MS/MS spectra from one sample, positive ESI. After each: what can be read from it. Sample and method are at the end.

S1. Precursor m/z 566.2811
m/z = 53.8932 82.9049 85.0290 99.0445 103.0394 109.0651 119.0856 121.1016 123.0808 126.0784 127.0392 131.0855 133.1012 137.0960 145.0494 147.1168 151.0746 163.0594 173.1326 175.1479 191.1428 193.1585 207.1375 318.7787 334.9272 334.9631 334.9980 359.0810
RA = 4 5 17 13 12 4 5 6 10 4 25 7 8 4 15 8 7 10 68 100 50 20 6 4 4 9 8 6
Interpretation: Best ion formula, uncertain: C25H44NO13+. Confidence 0.86. RT = 4.4 min.
Fragment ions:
- 85.0290 = C4H5O2+
- 99.0445 = C5H7O2+
- 103.0394 = C4H7O3+
- 109.0651 = C7H9O+
- 119.0856 = C9H11+
- 121.1016 = C9H13+
- 123.0808 = C8H11O+
- 127.0392 = C6H7O3+
- 131.0855 = C10H11+
- 133.1012 = C10H13+
- 137.0960 = C9H13O+
- 145.0494 = C6H9O4+
- 147.1168 = C11H15+
- 151.0746 = C9H11O2+
- 163.0594 = C6H11O5+
- 173.1326 = C13H17+
- 175.1479 = C13H19+
- 191.1428 = C13H19O+
- 193.1585 = C13H21O+
- 207.1375 = C13H19O2+
- 359.0810 = C11H19O13+

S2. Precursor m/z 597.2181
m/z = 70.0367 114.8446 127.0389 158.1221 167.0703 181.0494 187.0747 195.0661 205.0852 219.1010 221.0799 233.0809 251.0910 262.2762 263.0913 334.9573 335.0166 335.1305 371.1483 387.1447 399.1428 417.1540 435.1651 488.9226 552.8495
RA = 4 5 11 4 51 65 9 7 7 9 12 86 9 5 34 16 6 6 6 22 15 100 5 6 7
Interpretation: Tentatively COc1cc(C(=O)C2COC(c3cc(OC)c(OC4OC(CO)C(O)C(O)C4O)c(OC)c3)C2CO)cc(OC)c1O or a related isomer (C28H36O14, [M+H]+). Confidence 0.51. RT = 4.4 min.
Fragment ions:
- 127.0389 = C6H7O3+
- 167.0703 = C9H11O3+
- 181.0494 = C9H9O4+
- 187.0747 = C12H11O2+
- 195.0661 = C10H11O4+
- 205.0852 = C12H13O3+
- 219.1010 = C13H15O3+
- 221.0799 = C12H13O4+
- 233.0809 = C13H13O4+
- 251.0910 = C13H15O5+
- 263.0913 = C14H15O5+
- 371.1483 = C21H23O6+
- 387.1447 = C21H23O7+
- 399.1428 = C22H23O7+ (loss of C6H14O7)
- 417.1540 = C22H25O8+ (loss of C6H12O6)
- 435.1651 = C22H27O9+ (loss of C6H10O5)

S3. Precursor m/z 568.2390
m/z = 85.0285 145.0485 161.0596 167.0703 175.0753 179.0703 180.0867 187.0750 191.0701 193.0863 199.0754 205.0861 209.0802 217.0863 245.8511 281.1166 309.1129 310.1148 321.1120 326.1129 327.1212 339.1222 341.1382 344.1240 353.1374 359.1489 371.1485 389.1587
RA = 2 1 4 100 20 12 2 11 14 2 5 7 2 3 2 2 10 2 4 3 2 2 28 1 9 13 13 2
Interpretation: Tentatively Scorzonoside, COc1cc(C2Oc3c(OC)cc(C=CCO)cc3C2CO)cc(OC)c1OC1OC(CO)C(O)C(O)C1O or a related isomer (C27H34O12, [M+NH4]+). Class: 2-arylbenzofuran flavonoids. Confidence 0.52. RT = 4.4 min.
Structure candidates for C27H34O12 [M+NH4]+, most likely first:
- Scorzonoside, COc1cc(C2Oc3c(OC)cc(C=CCO)cc3C2CO)cc(OC)c1OC1OC(CO)C(O)C(O)C1O, p=0.13
- COc1cc(C2Oc3c(OC)cc(C=CCO)cc3C2COC2OC(CO)C(O)C(O)C2O)cc(OC)c1O, p=0.04
- not listed, p=0.83
Fragment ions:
- 167.0703 = C9H11O3+
- 175.0753 = C11H11O2+
- 179.0703 = C10H11O3+
- 187.0750 = C12H11O2+
- 191.0701 = C11H11O3+
- 199.0754 = C13H11O2+
- 205.0861 = C12H13O3+
- 309.1129 = C19H17O4+
- 341.1382 = C20H21O5+
- 359.1489 = C20H23O6+
- 371.1485 = C21H23O6+ (loss of C6H15NO6)

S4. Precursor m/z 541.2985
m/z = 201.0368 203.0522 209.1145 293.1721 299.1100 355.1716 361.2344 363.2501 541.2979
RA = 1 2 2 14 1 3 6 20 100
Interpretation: C26H46NaO10+; most likely C26H46O10 as [M+Na]+. No structure assigned. Confidence 0.89. RT = 4.5 min.
Fragment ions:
- 203.0522 = C6H12NaO6+
- 209.1145 = C10H18NaO3+
- 293.1721 = C15H26NaO4+
- 355.1716 = C16H28NaO7+ (loss of C10H18O3)
- 361.2344 = C20H34NaO4+ (loss of C6H12O6)
- 363.2501 = C20H36NaO4+ (loss of C6H10O6)
- 541.2979 = C26H46NaO10+ precursor

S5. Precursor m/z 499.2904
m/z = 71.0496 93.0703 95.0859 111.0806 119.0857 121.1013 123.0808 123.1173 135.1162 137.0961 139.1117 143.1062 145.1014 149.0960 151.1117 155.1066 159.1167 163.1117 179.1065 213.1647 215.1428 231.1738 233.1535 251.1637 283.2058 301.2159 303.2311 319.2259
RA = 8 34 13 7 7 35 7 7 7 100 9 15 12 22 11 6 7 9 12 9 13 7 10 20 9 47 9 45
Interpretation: Best ion formula, uncertain: C26H43O9+. Another ion of the same compound would help confirm this. Confidence 0.72. RT = 4.5 min.
Fragment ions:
- 71.0496 = C4H7O+
- 93.0703 = C7H9+
- 95.0859 = C7H11+
- 111.0806 = C7H11O+
- 119.0857 = C9H11+
- 121.1013 = C9H13+
- 123.0808 = C8H11O+
- 123.1173 = C9H15+
- 135.1162 = C10H15+
- 137.0961 = C9H13O+
- 139.1117 = C9H15O+
- 143.1062 = C8H15O2+
- 145.1014 = C11H13+
- 149.0960 = C10H13O+
- 151.1117 = C10H15O+
- 155.1066 = C9H15O2+
- 159.1167 = C12H15+
- 163.1117 = C11H15O+
- 179.1065 = C11H15O2+
- 213.1647 = C16H21+
- 215.1428 = C15H19O+
- 231.1738 = C16H23O+
- 233.1535 = C15H21O2+
- 251.1637 = C15H23O3+
- 301.2159 = C20H29O2+ (loss of C6H14O7)
- 303.2311 = C20H31O2+ (loss of C6H12O7)
- 319.2259 = C20H31O3+ (loss of C6H12O6)

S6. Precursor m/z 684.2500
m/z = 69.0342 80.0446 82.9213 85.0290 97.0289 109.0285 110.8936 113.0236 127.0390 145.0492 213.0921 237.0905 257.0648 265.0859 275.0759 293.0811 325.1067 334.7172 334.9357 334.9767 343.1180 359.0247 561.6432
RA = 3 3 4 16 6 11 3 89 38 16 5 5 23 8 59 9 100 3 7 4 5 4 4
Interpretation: Best ion formula, uncertain: C31H42NO16+. Confidence 0.69. RT = 4.6 min.
Fragment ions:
- 85.0290 = C4H5O2+
- 97.0289 = C5H5O2+
- 109.0285 = C6H5O2+
- 113.0236 = C5H5O3+
- 127.0390 = C6H7O3+
- 145.0492 = C6H9O4+
- 213.0921 = C14H13O2+
- 237.0905 = C16H13O2+
- 257.0648 = C11H13O7+
- 265.0859 = C17H13O3+
- 275.0759 = C11H15O8+
- 293.0811 = C18H13O4+
- 325.1067 = C19H17O5+
- 343.1180 = C19H19O6+
- 359.0247 = C13H11O12+

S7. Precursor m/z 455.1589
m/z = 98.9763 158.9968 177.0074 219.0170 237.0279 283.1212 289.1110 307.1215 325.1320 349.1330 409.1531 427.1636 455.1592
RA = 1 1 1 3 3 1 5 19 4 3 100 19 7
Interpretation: Precursor loses CO to 427.1636, CH2O2 to 409.1531. Tentative formulas, best first: C18H33O9P2+, score 0.63; C19H27N4O7S+, score 0.37. If right, neutral C18H32O9P2, [M+H]+. Assuming C18H33O9P2+: main product ions: 427.1636 C17H33O8P2+, 409.1531 C17H31O7P2+, 307.1215 C13H25O4P2+, 289.1110 C13H23O3P2+. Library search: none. RT = 4.7 min

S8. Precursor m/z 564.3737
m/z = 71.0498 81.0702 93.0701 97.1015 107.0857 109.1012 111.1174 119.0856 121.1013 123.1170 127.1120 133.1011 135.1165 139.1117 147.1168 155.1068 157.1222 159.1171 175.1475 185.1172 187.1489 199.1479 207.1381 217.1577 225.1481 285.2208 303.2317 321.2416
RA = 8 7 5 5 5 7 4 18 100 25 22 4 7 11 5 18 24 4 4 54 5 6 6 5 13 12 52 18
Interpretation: Tentative formulas, best first: C28H54NO10+, score 0.71. Assuming C28H54NO10+: fragments: 303.2317 C20H31O2+, 285.2208 C20H29O+, 225.1481 C13H21O3+, 207.1381 C13H19O2+, 199.1479 C15H19+, 187.1489 C14H19+, 185.1172 C10H17O3+, 175.1475 C13H19+, 159.1171 C12H15+, 157.1222 C9H17O2+, 155.1068 C9H15O2+, 147.1168 C11H15+, 139.1117 C9H15O+, 135.1165 C10H15+, 133.1011 C10H13+, 127.1120 C8H15O+, 123.1170 C9H15+, 121.1013 C9H13+, 119.0856 C9H11+, 111.1174 C8H15+, 109.1012 C8H13+, 107.0857 C8H11+, 97.1015 C7H13+, 93.0701 C7H9+, 81.0702 C6H9+, 71.0498 C4H7O+. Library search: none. RT = 4.8 min

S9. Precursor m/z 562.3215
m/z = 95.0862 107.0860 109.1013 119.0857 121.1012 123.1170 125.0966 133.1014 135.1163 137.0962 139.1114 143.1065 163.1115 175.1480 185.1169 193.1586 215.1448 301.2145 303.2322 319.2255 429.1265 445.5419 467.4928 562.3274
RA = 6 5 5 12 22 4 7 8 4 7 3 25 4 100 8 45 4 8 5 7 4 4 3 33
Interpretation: C27H48NO11+; most likely C27H44O11 as [M+NH4]+. No structure assigned. Confidence 0.74. RT = 4.8 min.
Fragment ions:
- 95.0862 = C7H11+
- 107.0860 = C8H11+
- 109.1013 = C8H13+
- 119.0857 = C9H11+
- 121.1012 = C9H13+
- 123.1170 = C9H15+
- 125.0966 = C8H13O+
- 133.1014 = C10H13+
- 135.1163 = C10H15+
- 137.0962 = C9H13O+
- 143.1065 = C8H15O2+
- 163.1115 = C11H15O+
- 175.1480 = C13H19+
- 185.1169 = C10H17O3+
- 193.1586 = C13H21O+
- 303.2322 = C20H31O2+
- 319.2255 = C20H31O3+
- 562.3274 = C27H48NO11+ precursor

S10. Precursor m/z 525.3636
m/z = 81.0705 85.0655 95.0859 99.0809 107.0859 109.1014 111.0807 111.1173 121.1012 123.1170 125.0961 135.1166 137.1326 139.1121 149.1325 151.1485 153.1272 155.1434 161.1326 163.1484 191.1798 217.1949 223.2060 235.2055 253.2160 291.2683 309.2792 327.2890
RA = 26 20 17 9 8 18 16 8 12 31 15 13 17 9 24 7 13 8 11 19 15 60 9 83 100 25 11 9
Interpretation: Best ion formula, uncertain: C26H53O10+. A better scan would help confirm this. Confidence 0.57. RT = 4.9 min.
Fragment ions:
- 81.0705 = C6H9+
- 85.0655 = C5H9O+
- 95.0859 = C7H11+
- 99.0809 = C6H11O+
- 107.0859 = C8H11+
- 109.1014 = C8H13+
- 111.0807 = C7H11O+
- 111.1173 = C8H15+
- 121.1012 = C9H13+
- 123.1170 = C9H15+
- 125.0961 = C8H13O+
- 135.1166 = C10H15+
- 137.1326 = C10H17+
- 139.1121 = C9H15O+
- 149.1325 = C11H17+
- 151.1485 = C11H19+
- 153.1272 = C10H17O+
- 155.1434 = C10H19O+
- 161.1326 = C12H17+
- 163.1484 = C12H19+
- 191.1798 = C14H23+
- 217.1949 = C16H25+
- 223.2060 = C15H27O+
- 235.2055 = C16H27O+
- 253.2160 = C16H29O2+
- 327.2890 = C20H39O3+ (loss of C6H14O7)

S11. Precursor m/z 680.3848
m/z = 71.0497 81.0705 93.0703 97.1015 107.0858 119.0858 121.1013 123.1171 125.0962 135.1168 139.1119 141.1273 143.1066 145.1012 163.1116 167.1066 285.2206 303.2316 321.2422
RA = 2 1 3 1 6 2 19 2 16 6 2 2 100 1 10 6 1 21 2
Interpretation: C32H58NO14+; most likely C32H54O14 as [M+NH4]+. No structure assigned. Confidence 0.83. RT = 5.0 min.
Fragment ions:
- 107.0858 = C8H11+
- 121.1013 = C9H13+
- 125.0962 = C8H13O+
- 135.1168 = C10H15+
- 143.1066 = C8H15O2+
- 163.1116 = C11H15O+
- 167.1066 = C10H15O2+
- 303.2316 = C20H31O2+

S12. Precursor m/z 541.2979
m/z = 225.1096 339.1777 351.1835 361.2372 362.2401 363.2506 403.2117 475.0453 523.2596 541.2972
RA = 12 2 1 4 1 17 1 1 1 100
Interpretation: C26H46NaO10+; most likely C26H46O10 as [M+Na]+. No structure assigned. A better scan would help confirm this. Confidence 0.74. RT = 5.0 min.
Fragment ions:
- 225.1096 = C10H18NaO4+
- 339.1777 = C16H28NaO6+
- 363.2506 = C20H36NaO4+ (loss of C6H10O6)
- 403.2117 = C23H31O6+ (loss of C3H15NaO4)
- 541.2972 = C26H46NaO10+ precursor

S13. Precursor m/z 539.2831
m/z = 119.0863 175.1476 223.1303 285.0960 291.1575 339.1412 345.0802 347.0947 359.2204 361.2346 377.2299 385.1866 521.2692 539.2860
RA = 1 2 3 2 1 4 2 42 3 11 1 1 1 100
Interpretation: C26H44NaO10+; most likely C26H44O10 as [M+Na]+. No structure assigned. A better scan would help confirm this. Confidence 0.89. RT = 5.0 min.
Fragment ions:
- 175.1476 = C13H19+
- 223.1303 = C11H20NaO3+
- 339.1412 = C15H24NaO7+
- 347.0947 = C12H20NaO10+ (loss of C14H24)
- 359.2204 = C20H32NaO4+ (loss of C6H12O6)
- 361.2346 = C20H34NaO4+ (loss of C6H10O6)
- 539.2860 = C26H44NaO10+ precursor

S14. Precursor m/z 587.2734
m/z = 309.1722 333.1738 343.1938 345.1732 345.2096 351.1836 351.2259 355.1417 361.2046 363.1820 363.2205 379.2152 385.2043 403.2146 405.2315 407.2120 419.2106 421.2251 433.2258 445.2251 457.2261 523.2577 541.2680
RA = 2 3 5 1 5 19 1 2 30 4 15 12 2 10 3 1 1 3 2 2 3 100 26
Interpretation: Precursor loses CH2O2 to 541.2680, CH2O2 + H2O to 523.2577. Tentative formulas, best first: C25H47O13S+, score 0.89. If right, neutral C25H46O13S, [M+H]+. Assuming C25H47O13S+: fragments: 541.2680 C24H45O11S+, 523.2577 C24H43O10S+, 403.2146 C20H35O6S+, 379.2152 C18H35O6S+, 363.2205 C18H35O5S+, 361.2046 C18H33O5S+, 351.1836 C16H31O6S+, 345.2096 C18H33O4S+, 343.1938 C18H31O4S+. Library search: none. RT = 5.0 min

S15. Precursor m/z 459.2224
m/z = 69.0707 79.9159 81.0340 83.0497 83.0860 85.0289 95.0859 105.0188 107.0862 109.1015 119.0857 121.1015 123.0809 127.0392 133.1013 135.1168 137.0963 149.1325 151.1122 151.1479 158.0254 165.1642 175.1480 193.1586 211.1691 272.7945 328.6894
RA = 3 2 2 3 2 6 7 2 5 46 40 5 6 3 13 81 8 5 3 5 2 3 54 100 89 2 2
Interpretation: Tentatively CC1=CC(=O)CC(C)(C)C1CCC(C)OC1OC(COC(=O)CC(=O)O)C(O)C(O)C1O or a related isomer (C22H34O10, [M+H]+). Confidence 0.70. RT = 5.1 min.
Structure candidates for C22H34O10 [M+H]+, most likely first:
- CC1=CC(=O)CC(C)(C)C1CCC(C)OC1OC(COC(=O)CC(=O)O)C(O)C(O)C1O, p=0.70
- not listed, p=0.30
Fragment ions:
- 85.0289 = C4H5O2+
- 95.0859 = C7H11+
- 107.0862 = C8H11+
- 109.1015 = C8H13+
- 119.0857 = C9H11+
- 121.1015 = C9H13+
- 123.0809 = C8H11O+
- 133.1013 = C10H13+
- 135.1168 = C10H15+
- 137.0963 = C9H13O+
- 149.1325 = C11H17+
- 151.1479 = C11H19+
- 175.1480 = C13H19+
- 193.1586 = C13H21O+
- 211.1691 = C13H23O2+

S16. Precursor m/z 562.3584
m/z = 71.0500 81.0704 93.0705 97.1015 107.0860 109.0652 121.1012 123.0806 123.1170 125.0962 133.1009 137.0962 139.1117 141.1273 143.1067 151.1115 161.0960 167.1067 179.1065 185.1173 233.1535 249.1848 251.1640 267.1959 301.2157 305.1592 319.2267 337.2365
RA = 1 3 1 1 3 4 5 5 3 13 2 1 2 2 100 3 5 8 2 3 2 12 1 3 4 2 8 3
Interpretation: Best ion formula, uncertain: C28H52NO10+. Confidence 0.51. RT = 5.1 min.
Fragment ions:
- 109.0652 = C7H9O+
- 121.1012 = C9H13+
- 123.0806 = C8H11O+
- 125.0962 = C8H13O+
- 143.1067 = C8H15O2+
- 161.0960 = C11H13O+
- 167.1067 = C10H15O2+
- 249.1848 = C16H25O2+
- 301.2157 = C20H29O2+

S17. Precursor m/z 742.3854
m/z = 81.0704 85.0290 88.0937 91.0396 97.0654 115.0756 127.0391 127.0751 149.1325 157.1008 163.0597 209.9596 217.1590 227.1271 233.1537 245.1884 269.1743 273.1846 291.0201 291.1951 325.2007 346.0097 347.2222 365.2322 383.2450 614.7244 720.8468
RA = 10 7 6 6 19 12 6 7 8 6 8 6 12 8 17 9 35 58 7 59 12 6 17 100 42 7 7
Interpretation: C33H60NO17+; most likely C33H56O17 as [M+NH4]+. No structure assigned. A better scan would help confirm this. Confidence 0.88. RT = 5.2 min.
Fragment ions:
- 81.0704 = C6H9+
- 85.0290 = C4H5O2+
- 91.0396 = C3H7O3+
- 97.0654 = C6H9O+
- 115.0756 = C6H11O2+
- 127.0391 = C6H7O3+
- 127.0751 = C7H11O2+
- 149.1325 = C11H17+
- 157.1008 = C12H13+
- 163.0597 = C6H11O5+
- 217.1590 = C15H21O+
- 227.1271 = C12H19O4+
- 233.1537 = C15H21O2+
- 269.1743 = C15H25O4+
- 273.1846 = C18H25O2+
- 291.0201 = C6H11O13+
- 291.1951 = C18H27O3+
- 325.2007 = C18H29O5+
- 346.0097 = C4H12NO17+
- 347.2222 = C21H31O4+
- 365.2322 = C21H33O5+
- 383.2450 = C21H35O6+

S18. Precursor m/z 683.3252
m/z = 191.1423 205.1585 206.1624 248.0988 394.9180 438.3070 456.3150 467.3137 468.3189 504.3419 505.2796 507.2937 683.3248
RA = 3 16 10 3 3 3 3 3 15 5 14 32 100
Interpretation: Best ion formula, uncertain: C32H52NaO14+. Confidence 0.81. RT = 5.2 min.
Fragment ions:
- 191.1423 = C13H19O+
- 205.1585 = C14H21O+
- 504.3419 = C28H49NaO6+•
- 507.2937 = C26H44NaO8+ (loss of C6H8O6)
- 683.3248 = C32H52NaO14+ precursor

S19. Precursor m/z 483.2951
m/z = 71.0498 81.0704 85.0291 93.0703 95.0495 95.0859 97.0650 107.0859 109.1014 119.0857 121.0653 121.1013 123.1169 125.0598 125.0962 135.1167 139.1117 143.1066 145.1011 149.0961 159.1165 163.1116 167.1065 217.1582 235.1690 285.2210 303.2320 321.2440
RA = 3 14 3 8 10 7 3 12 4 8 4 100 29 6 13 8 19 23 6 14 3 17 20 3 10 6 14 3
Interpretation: Best ion formula, uncertain: C26H43O8+. Confidence 0.81. RT = 5.2 min.
Fragment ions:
- 81.0704 = C6H9+
- 93.0703 = C7H9+
- 95.0495 = C6H7O+
- 95.0859 = C7H11+
- 107.0859 = C8H11+
- 109.1014 = C8H13+
- 119.0857 = C9H11+
- 121.0653 = C8H9O+
- 121.1013 = C9H13+
- 123.1169 = C9H15+
- 125.0598 = C7H9O2+
- 125.0962 = C8H13O+
- 135.1167 = C10H15+
- 139.1117 = C9H15O+
- 143.1066 = C8H15O2+
- 145.1011 = C11H13+
- 149.0961 = C10H13O+
- 163.1116 = C11H15O+
- 167.1065 = C10H15O2+
- 235.1690 = C15H23O2+
- 285.2210 = C20H29O+ (loss of C6H14O7)
- 303.2320 = C20H31O2+ (loss of C6H12O6)

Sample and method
Organism or sample type: Symphytum officinale
Acquired on: Orbitrap Fusion
Material: leaf
Setting: botanical garden, adult live plants
Data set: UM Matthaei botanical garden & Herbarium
